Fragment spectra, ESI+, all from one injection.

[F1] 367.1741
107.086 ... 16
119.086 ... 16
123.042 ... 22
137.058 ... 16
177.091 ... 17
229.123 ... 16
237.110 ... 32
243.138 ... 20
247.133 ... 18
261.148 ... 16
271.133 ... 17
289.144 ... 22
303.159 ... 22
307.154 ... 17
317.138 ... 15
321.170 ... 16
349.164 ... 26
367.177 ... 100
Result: Likely formula C19H26O7 ([M+H]+, ion C19H27O7+). (p = 0.87). tR 438 s.
Fragment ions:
107.086: C8H11+
119.086: C9H11+
177.091: C11H13O2+
229.123: C15H17O2+
243.138: C16H19O2+
247.133: C15H19O3+
261.148: C16H21O3+
271.133: C17H19O3+ loss of C2H8O4
289.144: C17H21O4+ loss of C2H6O3
303.159: C18H23O4+ loss of CH2O2 + H2O
307.154: C17H23O5+ loss of C2H4O2
317.138: C18H21O5+ loss of CH6O2
321.170: C18H25O5+ loss of CH2O2
349.164: C19H25O6+ loss of H2O
367.177: precursor

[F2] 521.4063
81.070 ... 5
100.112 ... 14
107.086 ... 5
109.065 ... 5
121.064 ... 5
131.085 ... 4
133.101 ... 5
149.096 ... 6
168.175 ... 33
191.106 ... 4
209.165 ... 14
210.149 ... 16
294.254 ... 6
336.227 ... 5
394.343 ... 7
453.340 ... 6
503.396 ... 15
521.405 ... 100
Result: Likely formula C29H52N4O4 ([M+H]+, ion C29H53N4O4+). (p = 0.83). tR 426 s.
Fragment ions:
81.070: C6H9+
100.112: C6H14N+
107.086: C8H11+
109.065: C7H9O+
121.064: C8H9O+
131.085: C10H11+
133.101: C10H13+
149.096: C10H13O+
168.175: C11H22N+
191.106: C10H13N3O+•
209.165: C12H21N2O+
210.149: C12H20NO2+
294.254: C17H32N3O+
336.227: C18H30N3O3+
394.343: C23H44N3O2+
503.396: C29H51N4O3+ loss of H2O
521.405: precursor

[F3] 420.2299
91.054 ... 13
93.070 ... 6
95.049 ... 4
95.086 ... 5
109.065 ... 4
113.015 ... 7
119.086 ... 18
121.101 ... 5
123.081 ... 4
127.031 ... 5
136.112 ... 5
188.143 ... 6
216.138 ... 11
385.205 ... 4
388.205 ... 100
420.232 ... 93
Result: Small ions: 136.112 C9H14N+, 119.086 C9H11+, 95.086 C7H11+, 93.070 C7H9+, 91.054 C7H7+. tR 443 s.

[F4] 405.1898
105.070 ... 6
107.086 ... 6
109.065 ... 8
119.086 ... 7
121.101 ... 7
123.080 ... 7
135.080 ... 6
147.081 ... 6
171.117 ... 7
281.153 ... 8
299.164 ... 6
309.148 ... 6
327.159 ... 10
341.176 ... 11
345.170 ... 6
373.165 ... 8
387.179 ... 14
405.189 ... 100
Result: Likely formula C22H28O7 ([M+H]+, ion C22H29O7+). (p = 0.87). tR 437 s.
Fragment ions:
105.070: C8H9+
107.086: C8H11+
109.065: C7H9O+
119.086: C9H11+
121.101: C9H13+
135.080: C9H11O+
147.081: C10H11O+
171.117: C13H15+
281.153: C19H21O2+
299.164: C19H23O3+
309.148: C20H21O3+ loss of C2H8O4
327.159: C20H23O4+ loss of C2H6O3
345.170: C20H25O5+ loss of C2H4O2
373.165: C21H25O6+ loss of CH4O
405.189: precursor

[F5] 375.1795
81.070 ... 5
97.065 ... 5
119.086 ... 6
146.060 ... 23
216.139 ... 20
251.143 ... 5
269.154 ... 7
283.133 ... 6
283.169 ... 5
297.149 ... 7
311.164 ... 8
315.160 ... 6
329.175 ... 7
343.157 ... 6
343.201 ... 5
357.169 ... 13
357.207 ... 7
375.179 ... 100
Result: The ion is C21H27O6+. This scan alone may not settle the call. (p = 0.93). tR 437 s.
Fragment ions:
81.070: C6H9+
97.065: C6H9O+
119.086: C9H11+
251.143: C18H19O+
269.154: C18H21O2+
283.133: C18H19O3+ loss of C3H8O3
283.169: C19H23O2+ loss of C2H4O4
297.149: C19H21O3+ loss of C2H6O3
311.164: C20H23O3+ loss of CH2O2 + H2O
315.160: C19H23O4+ loss of C2H4O2
329.175: C20H25O4+ loss of CH2O2
357.169: C21H25O5+ loss of H2O
375.179: precursor

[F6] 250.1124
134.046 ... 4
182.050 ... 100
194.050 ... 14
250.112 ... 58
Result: Tentatively N-(3-methylbut-2-enyl)-2-methylsulfanyl-7H-purin-6-amine, CSc1nc(NCC=C(C)C)c2[nH]cnc2n1 (C11H15N5S, [M+H]+). (p = 0.61). tR 432 s.
Fragment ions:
134.046: C5H4N5+
182.050: C6H8N5S+ loss of C5H8
194.050: C7H8N5S+ loss of C4H8
250.112: precursor
Candidates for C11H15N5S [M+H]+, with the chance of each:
N-(3-methylbut-2-enyl)-2-methylsulfanyl-7H-purin-6-amine, CSc1nc(NCC=C(C)C)c2[nH]cnc2n1, p=0.61
something else, p=0.39

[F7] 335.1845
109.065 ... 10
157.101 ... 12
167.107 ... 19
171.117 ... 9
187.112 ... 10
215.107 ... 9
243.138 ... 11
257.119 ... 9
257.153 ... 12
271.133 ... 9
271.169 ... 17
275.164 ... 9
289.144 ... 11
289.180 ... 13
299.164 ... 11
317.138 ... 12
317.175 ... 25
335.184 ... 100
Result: Tentative composition C19H27O5+. This scan alone may not settle the call. (p = 0.82). tR 437 s.
Fragment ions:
109.065: C7H9O+
157.101: C12H13+
167.107: C10H15O2+
171.117: C13H15+
187.112: C13H15O+
215.107: C14H15O2+
243.138: C16H19O2+ loss of C3H8O3
257.153: C17H21O2+ loss of C2H6O3
271.133: C17H19O3+ loss of C2H8O2
271.169: C18H23O2+ loss of CH2O2 + H2O
275.164: C17H23O3+ loss of C2H4O2
289.144: C17H21O4+ loss of C2H6O
289.180: C18H25O3+ loss of CH2O2
299.164: C19H23O3+ loss of 2 H2O
317.175: C19H25O4+ loss of H2O
335.184: precursor

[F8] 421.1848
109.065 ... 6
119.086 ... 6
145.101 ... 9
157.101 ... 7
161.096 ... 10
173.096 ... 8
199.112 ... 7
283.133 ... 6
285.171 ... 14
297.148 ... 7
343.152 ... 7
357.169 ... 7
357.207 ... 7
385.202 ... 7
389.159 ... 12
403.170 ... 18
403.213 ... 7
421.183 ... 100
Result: Likely formula C22H28O8 ([M+H]+, ion C22H29O8+). This scan alone may not settle the call. (p = 0.81). tR 438 s.
Fragment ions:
109.065: C7H9O+
119.086: C9H11+
145.101: C11H13+
157.101: C12H13+
161.096: C11H13O+
173.096: C12H13O+
199.112: C14H15O+
283.133: C18H19O3+
297.148: C19H21O3+
389.159: C21H25O7+ loss of CH4O
421.183: precursor

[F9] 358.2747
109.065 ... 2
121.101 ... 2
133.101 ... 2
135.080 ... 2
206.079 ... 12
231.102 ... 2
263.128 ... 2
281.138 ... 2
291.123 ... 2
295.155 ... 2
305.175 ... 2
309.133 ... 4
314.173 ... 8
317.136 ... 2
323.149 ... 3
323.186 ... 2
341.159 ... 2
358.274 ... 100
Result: Small ions: 135.080 C9H11O+, 133.101 C10H13+, 121.101 C9H13+, 109.065 C7H9O+. tR 449 s.

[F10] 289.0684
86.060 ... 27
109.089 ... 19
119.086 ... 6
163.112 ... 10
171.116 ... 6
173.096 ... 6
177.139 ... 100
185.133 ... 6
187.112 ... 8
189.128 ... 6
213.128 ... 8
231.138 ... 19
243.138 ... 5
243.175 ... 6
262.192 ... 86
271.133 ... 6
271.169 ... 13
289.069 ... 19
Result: Small ions: 119.086 C9H11+, 86.060 C4H8NO+. tR 435 s.

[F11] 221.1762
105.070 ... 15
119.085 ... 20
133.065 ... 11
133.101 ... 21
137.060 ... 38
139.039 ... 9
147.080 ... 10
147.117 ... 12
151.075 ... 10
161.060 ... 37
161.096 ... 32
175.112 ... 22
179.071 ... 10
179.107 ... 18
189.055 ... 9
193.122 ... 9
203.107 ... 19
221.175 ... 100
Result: Small ions: 147.117 C11H15+. tR 429 s.

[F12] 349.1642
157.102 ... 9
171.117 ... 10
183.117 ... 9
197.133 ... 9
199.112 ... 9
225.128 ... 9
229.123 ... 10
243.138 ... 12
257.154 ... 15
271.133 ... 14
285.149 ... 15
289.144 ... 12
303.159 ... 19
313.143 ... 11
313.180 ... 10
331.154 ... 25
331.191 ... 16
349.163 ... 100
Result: Likely formula C19H24O6 ([M+H]+, ion C19H25O6+). (p = 0.88). tR 427 s.
Fragment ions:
157.102: C12H13+
171.117: C13H15+
183.117: C14H15+
197.133: C15H17+
199.112: C14H15O+
225.128: C16H17O+
229.123: C15H17O2+
243.138: C16H19O2+
257.154: C17H21O2+ loss of C2H4O4
271.133: C17H19O3+ loss of C2H6O3
285.149: C18H21O3+ loss of CH2O2 + H2O
289.144: C17H21O4+ loss of C2H4O2
303.159: C18H23O4+ loss of CH2O2
313.143: C19H21O4+ loss of 2 H2O
331.154: C19H23O5+ loss of H2O
349.163: precursor

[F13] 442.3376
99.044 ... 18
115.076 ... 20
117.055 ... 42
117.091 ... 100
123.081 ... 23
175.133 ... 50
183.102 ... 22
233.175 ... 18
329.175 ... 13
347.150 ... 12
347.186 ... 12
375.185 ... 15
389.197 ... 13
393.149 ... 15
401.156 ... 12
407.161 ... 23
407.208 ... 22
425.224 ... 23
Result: Likely PPG (7), CC(O)COC(C)COC(C)COC(C)COC(C)COC(C)COC(C)CO or a close isomer (C21H44O8, [M+NH4]+). (p = 0.74). tR 429 s.
Fragment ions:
99.044: C5H7O2+
115.076: C6H11O2+
117.055: C5H9O3+
117.091: C6H13O2+
175.133: C9H19O3+
183.102: C10H15O3+
233.175: C12H25O4+
Candidates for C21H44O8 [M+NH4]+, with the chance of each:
PPG (7), CC(O)COC(C)COC(C)COC(C)COC(C)COC(C)COC(C)CO, p=0.16
something else, p=0.84

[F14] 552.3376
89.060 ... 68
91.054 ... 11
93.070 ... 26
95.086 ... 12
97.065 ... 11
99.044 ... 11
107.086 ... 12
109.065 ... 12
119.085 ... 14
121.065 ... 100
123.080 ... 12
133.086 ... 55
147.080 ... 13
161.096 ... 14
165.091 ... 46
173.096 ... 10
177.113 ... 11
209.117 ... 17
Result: [M+NH4]+ of C26H46O11, probably OCCOCCOCCOCCOCCOCCOCCOCCOCCOCCOc1ccccc1. (p = 0.71). tR 426 s.
Fragment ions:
89.060: C4H9O2+ (*CCOCCO)
91.054: C7H7+
93.070: C7H9+
95.086: C7H11+
97.065: C6H9O+
99.044: C5H7O2+
107.086: C8H11+
109.065: C7H9O+ (*COc1ccccc1)
119.085: C9H11+
121.065: C8H9O+ (*CCOc1ccccc1)
133.086: C6H13O3+ (*CCOCCOCCO)
147.080: C10H11O+
161.096: C11H13O+
165.091: C10H13O2+ (*CCOCCOc1ccccc1)
173.096: C12H13O+
177.113: C8H17O4+ (*CCOCCOCCOCCO)
209.117: C12H17O3+ (*CCOCCOCCOc1ccccc1)
Candidates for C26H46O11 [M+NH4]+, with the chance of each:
OCCOCCOCCOCCOCCOCCOCCOCCOCCOCCOc1ccccc1, p=0.71
something else, p=0.29

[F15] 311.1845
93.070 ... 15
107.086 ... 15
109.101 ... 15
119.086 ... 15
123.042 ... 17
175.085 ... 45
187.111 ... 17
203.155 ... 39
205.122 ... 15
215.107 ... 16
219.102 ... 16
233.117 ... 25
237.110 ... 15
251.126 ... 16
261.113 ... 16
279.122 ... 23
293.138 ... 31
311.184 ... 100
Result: Small ions: 119.086 C9H11+, 109.101 C8H13+, 107.086 C8H11+, 93.070 C7H9+. tR 431 s.

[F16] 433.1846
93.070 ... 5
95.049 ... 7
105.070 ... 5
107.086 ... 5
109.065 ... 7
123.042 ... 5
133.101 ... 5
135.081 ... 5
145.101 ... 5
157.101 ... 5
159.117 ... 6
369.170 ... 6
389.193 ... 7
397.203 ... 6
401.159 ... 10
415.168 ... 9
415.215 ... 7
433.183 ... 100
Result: Tentative composition C23H29O8+. This scan alone may not settle the call. (p = 0.80). tR 438 s.
Fragment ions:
93.070: C7H9+
95.049: C6H7O+
105.070: C8H9+
107.086: C8H11+
109.065: C7H9O+
133.101: C10H13+
135.081: C9H11O+
145.101: C11H13+
157.101: C12H13+
159.117: C12H15+
369.170: C22H25O5+ loss of CH2O2 + H2O
401.159: C22H25O7+ loss of CH4O
433.183: precursor

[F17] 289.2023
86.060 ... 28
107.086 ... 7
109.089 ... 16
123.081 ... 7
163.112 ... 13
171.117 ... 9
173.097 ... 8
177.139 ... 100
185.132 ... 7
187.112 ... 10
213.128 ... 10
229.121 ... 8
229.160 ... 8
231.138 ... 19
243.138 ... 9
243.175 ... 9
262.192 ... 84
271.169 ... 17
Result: Precursor loses HCN to 262.192. Small ions: 86.060 C4H8NO+. Candidate ion formulas, none certain: C16H25N4O+ 0.27. tR 435 s.

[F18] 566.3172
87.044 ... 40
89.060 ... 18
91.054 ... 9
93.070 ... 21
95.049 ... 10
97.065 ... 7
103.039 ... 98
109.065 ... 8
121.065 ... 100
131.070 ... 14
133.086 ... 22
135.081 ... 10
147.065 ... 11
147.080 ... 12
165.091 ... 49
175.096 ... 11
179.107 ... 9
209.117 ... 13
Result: Tentatively O=C(O)COCCOCCOCCOCCOCCOCCOCCOCCOCCOc1ccccc1 (C26H44O12, [M+NH4]+). (p = 0.55). tR 435 s.
Fragment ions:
87.044: C4H7O2+
89.060: C4H9O2+
91.054: C7H7+
93.070: C7H9+
95.049: C6H7O+
97.065: C6H9O+
103.039: C4H7O3+
109.065: C7H9O+
121.065: C8H9O+
131.070: C6H11O3+
133.086: C6H13O3+
135.081: C9H11O+
147.065: C6H11O4+
147.080: C10H11O+
165.091: C10H13O2+
175.096: C8H15O4+
179.107: C11H15O2+
209.117: C12H17O3+
Candidates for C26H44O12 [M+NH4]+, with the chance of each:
O=C(O)COCCOCCOCCOCCOCCOCCOCCOCCOCCOc1ccccc1, p=0.55
something else, p=0.45

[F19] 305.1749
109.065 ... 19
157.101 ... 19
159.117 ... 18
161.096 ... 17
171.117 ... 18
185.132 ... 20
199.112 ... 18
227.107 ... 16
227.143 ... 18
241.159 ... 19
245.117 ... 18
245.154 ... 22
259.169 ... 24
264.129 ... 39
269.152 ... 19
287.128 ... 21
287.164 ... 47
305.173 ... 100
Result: Precursor loses H2O to 287.164, CH2O2 to 259.169, C2H4O2 to 245.154, CH2O2 + H2O to 241.159. Small ions: 171.117 C13H15+, 159.117 C12H15+, 157.101 C12H13+, 109.065 C7H9O+. tR 440 s.

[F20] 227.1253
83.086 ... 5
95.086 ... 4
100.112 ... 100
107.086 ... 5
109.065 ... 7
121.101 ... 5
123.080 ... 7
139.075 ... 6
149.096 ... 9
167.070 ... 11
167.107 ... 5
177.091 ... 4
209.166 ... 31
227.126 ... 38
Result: Tentative composition C10H20NaO4+. This spectrum alone may not be enough to confirm it. Some main peaks are unassigned, so the spectrum may be mixed. tR 437 s.

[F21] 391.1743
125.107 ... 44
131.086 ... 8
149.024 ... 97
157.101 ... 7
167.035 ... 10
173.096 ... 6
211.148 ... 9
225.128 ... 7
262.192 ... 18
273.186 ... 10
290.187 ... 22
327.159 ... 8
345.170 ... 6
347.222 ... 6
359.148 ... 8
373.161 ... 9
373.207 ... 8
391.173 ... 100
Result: Likely formula C21H26O7 ([M+H]+, ion C21H27O7+). This scan alone may not settle the call. (p = 0.73). tR 443 s.
Fragment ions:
131.086: C10H11+
149.024: C8H5O3+
157.101: C12H13+
167.035: C8H7O4+
173.096: C12H13O+
211.148: C16H19+
225.128: C16H17O+
273.186: C18H25O2+
327.159: C20H23O4+ loss of CH2O2 + H2O
345.170: C20H25O5+ loss of CH2O2
359.148: C20H23O6+ loss of CH4O
391.173: precursor

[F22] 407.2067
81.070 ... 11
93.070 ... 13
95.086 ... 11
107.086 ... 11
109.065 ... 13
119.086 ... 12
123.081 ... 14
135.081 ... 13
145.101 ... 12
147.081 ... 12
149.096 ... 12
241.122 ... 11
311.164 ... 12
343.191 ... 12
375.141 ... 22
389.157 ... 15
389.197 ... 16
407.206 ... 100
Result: Likely formula C22H30O7 ([M+H]+, ion C22H31O7+). (p = 0.83). tR 445 s.
Fragment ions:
81.070: C6H9+
93.070: C7H9+
95.086: C7H11+
107.086: C8H11+
109.065: C7H9O+
119.086: C9H11+
135.081: C9H11O+
145.101: C11H13+
147.081: C10H11O+
149.096: C10H13O+
241.122: C16H17O2+
311.164: C20H23O3+ loss of C2H8O4
343.191: C21H27O4+ loss of CH2O2 + H2O
407.206: precursor

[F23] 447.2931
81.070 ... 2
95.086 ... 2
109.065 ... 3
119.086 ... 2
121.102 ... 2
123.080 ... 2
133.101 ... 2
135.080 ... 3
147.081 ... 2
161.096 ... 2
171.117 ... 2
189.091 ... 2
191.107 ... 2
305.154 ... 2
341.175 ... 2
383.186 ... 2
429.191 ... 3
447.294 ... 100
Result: The ion is C21H44NaO8+. Another ion of the same compound would help confirm this. (p = 0.91). tR 429 s.
Fragment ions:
81.070: C6H9+
95.086: C7H11+
109.065: C7H9O+
119.086: C9H11+
121.102: C9H13+
133.101: C10H13+
135.080: C9H11O+
147.081: C10H11O+
161.096: C11H13O+
171.117: C13H15+
189.091: C12H13O2+
191.107: C12H15O2+
447.294: precursor

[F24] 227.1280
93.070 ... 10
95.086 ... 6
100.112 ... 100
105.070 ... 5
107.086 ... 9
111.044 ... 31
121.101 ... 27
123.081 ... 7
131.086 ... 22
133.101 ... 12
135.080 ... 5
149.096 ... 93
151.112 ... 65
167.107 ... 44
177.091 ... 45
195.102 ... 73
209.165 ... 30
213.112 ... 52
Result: Likely formula C12H18O4 ([M+H]+, ion C12H19O4+). (p = 0.97). tR 425 s.
Fragment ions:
93.070: C7H9+
95.086: C7H11+
105.070: C8H9+
107.086: C8H11+
111.044: C6H7O2+
121.101: C9H13+
131.086: C10H11+ loss of C2H8O4
133.101: C10H13+ loss of C2H6O4
135.080: C9H11O+ loss of C3H8O3
149.096: C10H13O+ loss of C2H6O3
151.112: C10H15O+ loss of C2H4O3
167.107: C10H15O2+ loss of C2H4O2
177.091: C11H13O2+ loss of CH6O2
195.102: C11H15O3+ loss of CH4O
213.112: C11H17O4+ loss of CH2

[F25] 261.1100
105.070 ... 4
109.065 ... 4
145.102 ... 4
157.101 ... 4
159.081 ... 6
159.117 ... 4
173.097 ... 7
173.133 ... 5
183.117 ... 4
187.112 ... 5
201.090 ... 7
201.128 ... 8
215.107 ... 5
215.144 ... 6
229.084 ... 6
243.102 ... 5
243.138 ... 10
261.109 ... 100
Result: Tentative composition C13H18NaO4+. (p = 0.77). tR 446 s.
Fragment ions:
105.070: C8H9+
109.065: C7H9O+
145.102: C11H13+
157.101: C12H13+
159.081: C11H11O+
159.117: C12H15+
173.097: C12H13O+ loss of CH5NaO3
187.112: C13H15O+ loss of H3NaO3
201.090: C13H13O2+ loss of H5NaO2
229.084: C12H14NaO3+ loss of CH4O
261.109: precursor

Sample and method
Source given for the study: environmental samples
Acquired on: Q Exactive
Setting: dark incubation experiment
Material: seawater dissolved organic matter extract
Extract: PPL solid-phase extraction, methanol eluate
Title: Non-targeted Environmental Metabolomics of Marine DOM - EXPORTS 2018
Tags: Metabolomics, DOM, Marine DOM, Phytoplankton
